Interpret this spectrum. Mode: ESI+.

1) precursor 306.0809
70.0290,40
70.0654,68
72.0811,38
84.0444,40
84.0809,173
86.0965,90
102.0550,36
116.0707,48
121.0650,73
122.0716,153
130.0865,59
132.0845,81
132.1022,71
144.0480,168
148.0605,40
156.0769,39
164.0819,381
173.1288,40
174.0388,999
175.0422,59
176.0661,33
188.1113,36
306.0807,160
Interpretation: Tentatively Guanosine, Nc1nc2c(ncn2C2OC(CO)C(O)C2O)c(=O)[nH]1 (C10H13N5O5, [M+Na]+). Class: Purine nucleosides. Another ion of the same compound would help confirm this. (p = 0.62). Retention time: 0.4 min.
Assigned peaks: 70.0290 C3H4NO+; 70.0654 C4H8N+; 84.0444 C4H6NO+; 84.0809 C5H10N+; 116.0707 C5H10NO2+; 122.0716 C6H8N3+; 130.0865 C6H12NO2+; 164.0819 C8H10N3O+; 174.0388 C5H5N5NaO+; 306.0807 precursor

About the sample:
Organism or sample type: Mus musculus
Instrument: Q Exactive
Genotype: germ-free
Material: feces
Treatment: none (germ-free)
Title: Mono-Colonized GF Reporter Mice
